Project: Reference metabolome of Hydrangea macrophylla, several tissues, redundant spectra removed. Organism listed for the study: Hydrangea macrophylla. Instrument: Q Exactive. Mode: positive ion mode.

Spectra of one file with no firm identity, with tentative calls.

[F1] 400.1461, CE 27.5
strong (>30%): 136.062 [C5H6N5+]
medium (5-30%): 268.104
weak (<5%): 69.034 85.029 97.029 400.144 [C15H22N5O8+ (precursor)]
Annotation?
Tentatively Nc1ncnc2c1ncn2C1OC(COC2OC(CO)C(O)C2O)C(O)C1O or a related isomer (C15H21N5O8, [M+H]+). Likely class: Purine nucleosides. Confidence 0.51.
Structure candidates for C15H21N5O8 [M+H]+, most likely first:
  0.34 Nc1ncnc2c1ncn2C1OC(COC2OC(CO)C(O)C2O)C(O)C1O
  0.18 Nc1ncnc2c1ncn2C1OC(CO)C(OC2OC(CO)C(O)C2O)C1O
  0.11 Nc1ncnc2c1ncn2C1OC(CO)C(O)C1OC1OC(CO)C(O)C1O
  0.04 Nc1ncnc2c1ncn2C1OC(COC2OCC(O)C(O)C2O)C(O)C1O
  0.04 OCC1OC(Nc2ncnc3c2ncn3C2OC(CO)C(O)C2O)C(O)C1O
  0.29 none of these

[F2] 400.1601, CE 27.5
strong (>30%): 79.055 [C6H7+] 85.029 [C4H5O2+] 107.050 [C7H7O+] 109.065 [C7H9O+] 137.060 [C8H9O2+] 140.071 [C7H10NO2+] 165.055 [C9H9O3+] 167.070 [C9H11O3+] 238.107
medium (5-30%): 69.034 [C4H5O+] 81.034 [C5H5O+] 81.071 [C6H9+] 91.055 [C7H7+] 95.050 [C6H7O+] 97.029 [C5H5O2+] 108.045 [C6H6NO+] 139.039 [C7H7O3+] 153.055 [C8H9O3+] 168.065 [C8H10NO3+] 220.097 [C12H14NO3+ (loss of C6H12O6)] 238.078 309.046
Best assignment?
Tentative composition C18H26NO9+. Confidence 0.76.

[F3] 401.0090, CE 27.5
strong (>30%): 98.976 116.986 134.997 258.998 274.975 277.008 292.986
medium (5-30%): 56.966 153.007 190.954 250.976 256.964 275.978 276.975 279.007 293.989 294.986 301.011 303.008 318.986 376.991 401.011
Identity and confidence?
Probably not a sample metabolite as such: calcium adduct ion, CaC13H15NO9S+. Confidence 0.72.

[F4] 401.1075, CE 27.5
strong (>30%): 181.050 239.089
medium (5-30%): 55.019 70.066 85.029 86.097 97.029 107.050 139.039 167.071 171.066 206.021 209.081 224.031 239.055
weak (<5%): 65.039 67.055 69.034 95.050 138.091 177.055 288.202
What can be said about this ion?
Precursor loses C6H10O5 to 239.055. Small ions: 171.066 C8H11O4+, 167.071 C9H11O3+, 139.039 C7H7O3+, 107.050 C7H7O+, 97.029 C5H5O2+, 86.097 C5H12N+, 85.029 C4H5O2+. Formula: undetermined. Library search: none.

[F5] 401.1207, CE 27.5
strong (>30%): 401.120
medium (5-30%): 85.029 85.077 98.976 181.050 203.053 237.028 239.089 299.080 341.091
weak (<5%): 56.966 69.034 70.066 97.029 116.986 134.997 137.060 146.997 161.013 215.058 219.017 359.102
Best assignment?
Small ions: 97.029 C5H5O2+, 85.077 C4H9N2+, 85.029 C4H5O2+, 70.066 C4H8N+, 69.034 C4H5O+. Often a marker: 70.066 (proline immonium); isomers are possible. Formula: undetermined. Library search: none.

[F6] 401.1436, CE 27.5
strong (>30%): 95.050 [C6H7O+] 107.050 [C7H7O+] 109.029 [C6H5O2+] 135.044 [C8H7O2+] 139.039 [C7H7O3+] 165.055 [C9H9O3+] 177.055 [C10H9O3+] 239.089 401.138
medium (5-30%): 67.055 [C5H7+] 79.055 [C6H7+] 83.050 [C5H7O+] 97.029 [C5H5O2+] 111.045 [C6H7O2+] 121.065 [C8H9O+] 125.024 [C6H5O3+] 149.060 [C9H9O2+] 151.039 [C8H7O3+] 167.070 [C9H11O3+] 195.066 [C10H11O4+] 209.081 [C11H13O4+ (loss of C7H12O6)] 369.118 [C17H21O9+ (loss of CH4O)]
Which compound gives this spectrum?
Likely formula C18H24O10 ([M+H]+, ion C18H25O10+). Confidence 0.83.

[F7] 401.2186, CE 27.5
strong (>30%): 100.076 [C5H10NO+] 121.065 [C8H9O+] 138.091 [C8H12NO+] 383.208 [C21H27N4O3+ (loss of H2O)]
medium (5-30%): 95.050 [C6H7O+] 110.097 [C7H12N+] 147.055 [C8H7N2O+] 239.089 284.139 [C16H18N3O2+ (loss of C5H11NO2)] 401.220 [C21H29N4O4+ (precursor)]
weak (<5%): 70.066 71.050 82.066 [C5H8N+] 85.029 97.029 120.081 164.107 181.050 365.198
What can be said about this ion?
Likely formula C21H28N4O4 ([M+H]+, ion C21H29N4O4+). Confidence 0.70.

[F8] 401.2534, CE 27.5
strong (>30%): 55.055 [C4H7+] 67.055 [C5H7+] 69.071 [C5H9+] 79.055 [C6H7+] 81.071 [C6H9+] 85.029 [C4H5O2+] 91.055 [C7H7+] 93.070 [C7H9+] 95.086 [C7H11+] 105.070 [C8H9+] 107.050 [C7H7O+] 107.086 [C8H11+] 109.101 [C8H13+] 119.086 [C9H11+] 123.117 [C9H15+] 133.101 [C10H13+] 135.117 [C10H15+] 167.070 [C9H11O3+] 315.087 330.109 351.123 383.148
Best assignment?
Likely formula C21H36O7 ([M+H]+, ion C21H37O7+). Confidence 0.72.

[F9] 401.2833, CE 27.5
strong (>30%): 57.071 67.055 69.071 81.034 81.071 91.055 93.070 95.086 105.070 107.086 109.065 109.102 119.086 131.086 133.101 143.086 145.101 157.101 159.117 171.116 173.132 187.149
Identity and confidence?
Tentative formulas, best first: C29H37O+ (84% of fragment height). If C29H37O+: fragment formulas: 187.149 C14H19+, 173.132 C13H17+, 159.117 C12H15+, 157.101 C12H13+, 145.101 C11H13+, 143.086 C11H11+, 133.101 C10H13+, 131.086 C10H11+, 119.086 C9H11+, 109.102 C8H13+, 109.065 C7H9O+, 107.086 C8H11+, 105.070 C8H9+, 95.086 C7H11+, 93.070 C7H9+, 91.055 C7H7+, 81.071 C6H9+, 81.034 C5H5O+, 69.071 C5H9+, 67.055 C5H7+, 57.071 C4H9+. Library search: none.

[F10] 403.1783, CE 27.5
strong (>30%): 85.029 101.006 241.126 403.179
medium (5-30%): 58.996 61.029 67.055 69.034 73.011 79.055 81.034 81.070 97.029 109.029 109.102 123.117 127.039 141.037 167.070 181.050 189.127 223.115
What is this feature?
Precursor loses C6H10O5 to 241.126, C6H12O6 to 223.115. Small ions: 127.039 C6H7O3+, 123.117 C9H15+, 109.102 C8H13+, 109.029 C6H5O2+, 97.029 C5H5O2+, 85.029 C4H5O2+, 81.070 C6H9+, 81.034 C5H5O+, 79.055 C6H7+. Formula: undetermined. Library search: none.

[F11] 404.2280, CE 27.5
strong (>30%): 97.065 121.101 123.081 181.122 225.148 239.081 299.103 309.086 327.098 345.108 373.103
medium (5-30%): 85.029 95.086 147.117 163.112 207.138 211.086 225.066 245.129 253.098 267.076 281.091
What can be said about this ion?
Tentative composition C19H34NO8+. Some main peaks are unassigned, so the spectrum may be mixed.

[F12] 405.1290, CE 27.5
strong (>30%): 239.081 [C14H11N2O2+ (loss of C5H10O6)] 299.102 327.098 [C17H15N2O5+ (loss of C2H6O3)] 345.108 [C17H17N2O6+ (loss of C2H4O2)] 373.103
medium (5-30%): 97.065 [C6H9O+] 197.071 [C12H9N2O+] 211.087 [C13H11N2O+ (loss of C6H10O7)] 225.066 [C13H9N2O2+ (loss of C6H12O6)] 225.101 [C11H15NO4+•] 245.128 [C14H17N2O2+ (loss of C5H4O6)] 253.097 [C15H13N2O2+ (loss of C4H8O6)] 257.092 [C14H13N2O3+ (loss of C5H8O5)] 267.076 [C15H11N2O3+ (loss of C4H10O5)] 271.108 [C15H15N2O3+ (loss of C4H6O5)] 281.092 285.087 309.087 [C17H13N2O4+ (loss of C2H8O4)] 311.102 [C17H15N2O4+ (loss of C2H6O4)] 329.113 355.092 405.127 [C19H21N2O8+ (precursor)]
What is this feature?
Likely formula C19H20N2O8 ([M+H]+, ion C19H21N2O8+). Confidence 0.81.

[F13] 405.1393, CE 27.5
strong (>30%): 85.029 [C4H5O2+] 95.050 [C6H7O+] 141.055 [C7H9O3+] 151.039 [C8H7O3+] 169.050 [C8H9O4+] 211.060 [C10H11O5+ (loss of C7H14O6)]
medium (5-30%): 57.034 [C3H5O+] 69.034 [C4H5O+] 81.034 [C5H5O+] 97.029 [C5H5O2+] 109.029 [C6H5O2+] 123.044 [C7H7O2+] 125.024 [C6H5O3+] 126.031 127.039 [C6H7O3+] 139.039 [C7H7O3+] 145.050 [C6H9O4+] 167.034 [C8H7O4+] 193.050 [C10H9O4+] 208.068 229.071 [C10H13O6+ (loss of C7H12O5)] 243.087 [C11H15O6+ (loss of C6H10O5)]
Which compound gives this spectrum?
Likely formula C17H24O11 ([M+H]+, ion C17H25O11+). Confidence 0.81.

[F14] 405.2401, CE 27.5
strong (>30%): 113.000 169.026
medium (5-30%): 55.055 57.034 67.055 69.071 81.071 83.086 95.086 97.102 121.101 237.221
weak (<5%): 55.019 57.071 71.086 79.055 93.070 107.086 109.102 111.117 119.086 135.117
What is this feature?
Small ions: 121.101 C9H13+, 97.102 C7H13+, 95.086 C7H11+, 83.086 C6H11+, 81.071 C6H9+. Tentative formulas, best first: C20H38O6P+ (71% of fragment height). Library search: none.

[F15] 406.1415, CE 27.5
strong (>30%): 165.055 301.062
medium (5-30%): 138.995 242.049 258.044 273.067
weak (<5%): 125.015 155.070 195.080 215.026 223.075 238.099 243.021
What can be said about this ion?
Composition C21H25ClNO5+; not identified further.

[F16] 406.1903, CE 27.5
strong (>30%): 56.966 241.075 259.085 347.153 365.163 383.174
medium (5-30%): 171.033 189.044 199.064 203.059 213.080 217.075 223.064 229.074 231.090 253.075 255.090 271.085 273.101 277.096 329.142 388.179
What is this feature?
Reads as metal adduct ion. Confidence 0.68.

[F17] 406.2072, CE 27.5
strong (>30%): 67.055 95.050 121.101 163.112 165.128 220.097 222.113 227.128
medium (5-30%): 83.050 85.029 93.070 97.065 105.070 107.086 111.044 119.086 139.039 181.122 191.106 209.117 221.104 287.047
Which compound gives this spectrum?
Tentative formulas, best first: C18H32NO9+ (83% of fragment height). If C18H32NO9+: fragments: 227.128 C12H19O4+, 222.113 C12H16NO3+, 220.097 C12H14NO3+, 209.117 C12H17O3+, 181.122 C11H17O2+, 165.128 C11H17O+, 163.112 C11H15O+, 139.039 C7H7O3+, 121.101 C9H13+, 119.086 C9H11+, 111.044 C6H7O2+, 107.086 C8H11+, 105.070 C8H9+, 97.065 C6H9O+, 95.050 C6H7O+, 93.070 C7H9+, 85.029 C4H5O2+, 83.050 C5H7O+, 67.055 C5H7+. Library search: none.

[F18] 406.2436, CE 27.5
strong (>30%): 55.055 [C4H7+] 81.071 [C6H9+] 83.050 [C5H7O+] 84.081 [C5H10N+] 85.029 [C4H5O2+] 93.070 [C7H9+] 107.086 [C8H11+] 109.065 [C7H9O+] 121.101 [C9H13+] 209.154 [C13H21O2+ (loss of C6H15NO6)] 259.112 388.233
medium (5-30%): 83.086 [C6H11+] 84.045 [C4H6NO+] 86.061 [C4H8NO+] 87.045 [C4H7O2+] 91.055 [C7H7+] 133.101 [C10H13+] 149.097 [C10H13O+] 151.112 [C10H15O+] 167.143 [C11H19O+] 173.132 [C13H17+]
Identity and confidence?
Likely formula C19H35NO8 ([M+H]+, ion C19H36NO8+). Confidence 0.72.

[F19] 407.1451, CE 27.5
strong (>30%): 70.066 [C4H8N+] 251.081 265.098 [C16H13N2O2+ (loss of C3H10O6)] 269.092 [C15H13N2O3+ (loss of C4H10O5)] 279.076 [C16H11N2O3+ (loss of C3H12O5)] 293.092 [C17H13N2O3+ (loss of C2H10O5)] 297.087 [C16H13N2O4+ (loss of C3H10O4)] 311.103 [C17H15N2O4+ (loss of C2H8O4)] 329.113 [C17H17N2O5+ (loss of C2H6O3)] 339.098 [C18H15N2O5+ (loss of CH8O3)] 363.155 [C18H23N2O6+ (loss of CO2)] 389.135 [C19H21N2O7+ (loss of H2O)] 407.144 [C19H23N2O8+ (precursor)]
medium (5-30%): 237.102 [C15H13N2O+ (loss of C4H10O7)] 239.118 [C15H15N2O+ (loss of C4H8O7)] 267.114 [C16H15N2O2+ (loss of C3H8O6)] 271.108 [C15H15N2O3+ (loss of C4H8O5)] 285.125 [C16H17N2O3+ (loss of C3H6O5)] 313.118 345.145 [C18H21N2O5+ (loss of CH2O3)] 371.123 375.118
Which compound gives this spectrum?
Likely formula C19H22N2O8 ([M+H]+, ion C19H23N2O8+). Confidence 0.85.

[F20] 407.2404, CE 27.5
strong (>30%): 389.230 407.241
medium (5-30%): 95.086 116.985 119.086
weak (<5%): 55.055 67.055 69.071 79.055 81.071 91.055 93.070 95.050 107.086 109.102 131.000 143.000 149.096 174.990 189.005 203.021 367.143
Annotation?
Composition C21H36NaO6+; not identified further.

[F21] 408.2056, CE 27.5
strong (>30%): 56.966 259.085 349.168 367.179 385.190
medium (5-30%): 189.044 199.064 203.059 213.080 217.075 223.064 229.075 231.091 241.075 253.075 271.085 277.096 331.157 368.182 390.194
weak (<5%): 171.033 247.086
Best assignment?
Reads as metal adduct ion. Confidence 0.63.

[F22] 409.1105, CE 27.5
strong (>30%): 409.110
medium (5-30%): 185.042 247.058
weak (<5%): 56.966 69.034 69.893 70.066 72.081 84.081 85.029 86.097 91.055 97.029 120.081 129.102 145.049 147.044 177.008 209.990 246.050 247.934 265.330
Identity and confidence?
Precursor loses C6H10O5 to 247.058. Small ions: 120.081 C8H10N+, 97.029 C5H5O2+, 91.055 C7H7+, 86.097 C5H12N+, 85.029 C4H5O2+, 69.034 C4H5O+. Often a marker: 91.055 (benzyl or tropylium), 86.097 (leucine or isoleucine immonium); isomers are possible. Formula: undetermined. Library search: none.
